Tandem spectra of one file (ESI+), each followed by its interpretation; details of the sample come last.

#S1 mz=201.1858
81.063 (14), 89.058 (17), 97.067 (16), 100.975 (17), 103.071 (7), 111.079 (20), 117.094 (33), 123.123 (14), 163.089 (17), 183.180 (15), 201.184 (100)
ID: Ion formula probably C12H25O2+. This scan alone may not settle the call. Some main peaks are unassigned, so the spectrum may be mixed. Retention 6.3 min.

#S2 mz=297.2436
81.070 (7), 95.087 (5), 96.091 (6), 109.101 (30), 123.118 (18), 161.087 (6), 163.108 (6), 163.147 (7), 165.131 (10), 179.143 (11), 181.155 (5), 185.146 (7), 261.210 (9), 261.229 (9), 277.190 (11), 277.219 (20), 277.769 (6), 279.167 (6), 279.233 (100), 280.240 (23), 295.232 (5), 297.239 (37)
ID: Ion formula probably C18H33O3+. Retention 6.3 min.
Annotated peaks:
  279.233 = C18H31O2+ (H2O lost)
  179.143 = C12H19O+
  163.147 = C12H19+
  123.118 = C9H15+
  109.101 = C8H13+
  95.087 = C7H11+
  81.070 = C6H9+

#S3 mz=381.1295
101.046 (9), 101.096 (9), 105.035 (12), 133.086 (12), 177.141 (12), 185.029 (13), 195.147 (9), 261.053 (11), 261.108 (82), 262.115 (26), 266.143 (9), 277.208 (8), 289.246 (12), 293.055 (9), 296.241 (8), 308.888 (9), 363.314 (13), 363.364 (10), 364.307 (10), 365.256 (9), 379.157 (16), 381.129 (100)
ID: Ion formula probably C20H22NaO6+. Retention 6.3 min.

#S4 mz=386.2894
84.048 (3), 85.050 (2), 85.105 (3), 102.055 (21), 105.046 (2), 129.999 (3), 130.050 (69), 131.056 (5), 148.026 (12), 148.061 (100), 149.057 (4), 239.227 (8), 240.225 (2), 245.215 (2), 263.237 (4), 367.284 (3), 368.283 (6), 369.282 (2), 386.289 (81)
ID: Likely N-Palmitoyl glutamic acid, CCCCCCCCCCCCCCCC(=O)NC(CCC(=O)O)C(=O)O or a close isomer (C21H39NO5, [M+H]+). Retention 6.5 min.
Annotated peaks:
  386.289 = C21H40NO5+ precursor
  368.283 = C21H38NO4+ (H2O lost)
  263.237 = C18H31O+
  148.061 = C5H10NO4+
  148.026 = C4H6NO5+
  130.050 = C5H8NO3+
  102.055 = C4H8NO2+
Structure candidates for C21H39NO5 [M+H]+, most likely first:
  N-Palmitoyl glutamic acid, CCCCCCCCCCCCCCCC(=O)NC(CCC(=O)O)C(=O)O (0.87)
  other (0.13)

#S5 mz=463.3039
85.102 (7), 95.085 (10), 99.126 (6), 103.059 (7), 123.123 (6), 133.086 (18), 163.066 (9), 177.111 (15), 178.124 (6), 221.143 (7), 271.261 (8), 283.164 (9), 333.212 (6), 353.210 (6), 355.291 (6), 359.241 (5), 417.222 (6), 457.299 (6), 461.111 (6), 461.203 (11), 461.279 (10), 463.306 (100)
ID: Ion formula probably C27H43O6+. Retention 6.5 min.

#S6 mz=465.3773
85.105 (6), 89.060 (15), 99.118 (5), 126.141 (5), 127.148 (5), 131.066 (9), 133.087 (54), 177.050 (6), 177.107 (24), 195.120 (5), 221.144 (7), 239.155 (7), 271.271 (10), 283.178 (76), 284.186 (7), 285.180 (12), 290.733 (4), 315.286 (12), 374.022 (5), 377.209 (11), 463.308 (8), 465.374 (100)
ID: Likely formula C25H52O7 ([M+H]+, ion C25H53O7+). This scan alone may not settle the call. Retention 6.7 min.
Annotated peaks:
  465.374 = C25H53O7+ precursor
  315.286 = C19H39O3+
  283.178 = C12H27O7+
  127.148 = C9H19+
  99.118 = C7H15+
Structure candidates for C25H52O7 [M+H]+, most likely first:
  CCCCCCCCCCCCCOCCOCCOCCOCCOCCOCCO (0.26)
  CCCCCCCCOCCOCCOCCOCCOCCOCCOCCCCC (0.07)
  CCCCCCCOCCOCCOCCOCCOCCOCCOCCCCCC (0.06)
  CCCCCCCCCCCCCCOCC(O)COCCOCCOCCOCCO (0.03)
  CCCCCCC(CCCCC)COCCOCCOCCOCCOCCOCCO (0.03)
  other (0.55)

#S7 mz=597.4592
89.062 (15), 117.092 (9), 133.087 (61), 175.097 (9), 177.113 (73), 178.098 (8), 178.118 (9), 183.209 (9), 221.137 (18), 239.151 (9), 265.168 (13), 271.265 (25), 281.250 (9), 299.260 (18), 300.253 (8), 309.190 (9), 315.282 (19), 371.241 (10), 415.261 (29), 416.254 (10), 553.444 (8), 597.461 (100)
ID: Ion formula probably C31H65O10+. Retention 6.7 min.
Annotated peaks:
  597.461 = C31H65O10+ precursor
  309.190 = C14H29O7+
  299.260 = C18H35O3+
  281.250 = C18H33O2+
  271.265 = C17H35O2+
  239.151 = C10H23O6+
  221.137 = C10H21O5+
  183.209 = C13H27+
  177.113 = C8H17O4+
  175.097 = C8H15O4+
  133.087 = C6H13O3+
  117.092 = C6H13O2+
Structure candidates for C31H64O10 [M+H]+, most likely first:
  CCCCCCCCCCCCCOCCOCCOCCOCCOCCOCCOCCOCCOCCO (0.20)
  other (0.80)

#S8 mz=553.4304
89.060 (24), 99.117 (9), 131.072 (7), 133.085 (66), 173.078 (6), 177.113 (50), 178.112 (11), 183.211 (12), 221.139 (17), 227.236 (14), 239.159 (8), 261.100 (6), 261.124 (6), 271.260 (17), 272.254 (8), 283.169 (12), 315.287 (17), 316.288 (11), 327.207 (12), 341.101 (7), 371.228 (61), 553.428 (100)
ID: Likely formula C29H60O9 ([M+H]+, ion C29H61O9+). Likely class: Organooxygen compounds. Retention 6.8 min.
Annotated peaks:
  553.428 = C29H61O9+ precursor
  371.228 = C16H35O9+
  315.287 = C19H39O3+
  227.236 = C15H31O+
  221.139 = C10H21O5+
  183.211 = C13H27+
  177.113 = C8H17O4+
  133.085 = C6H13O3+
  131.072 = C6H11O3+
  99.117 = C7H15+
  89.060 = C4H9O2+
Structure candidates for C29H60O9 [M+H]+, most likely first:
  CCCCCCCCCCCCCOCCOCCOCCOCCOCCOCCOCCOCCO (0.36)
  CC(C)CCCCCCCCCCOCCOCCOCCOCCOCCOCCOCCOCCO (0.05)
  other (0.59)

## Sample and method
Organism or sample type: Homo sapiens
Instrument: maXis
Preparation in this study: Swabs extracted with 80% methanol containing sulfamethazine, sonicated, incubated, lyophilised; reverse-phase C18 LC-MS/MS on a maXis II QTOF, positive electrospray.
Sample metadata: extract: 80% methanol; material: skin swab; treatment: decomposition of donor body outdoors; clinical group: deceased; method: reverse phase C18, positive ESI, maXis II
Project: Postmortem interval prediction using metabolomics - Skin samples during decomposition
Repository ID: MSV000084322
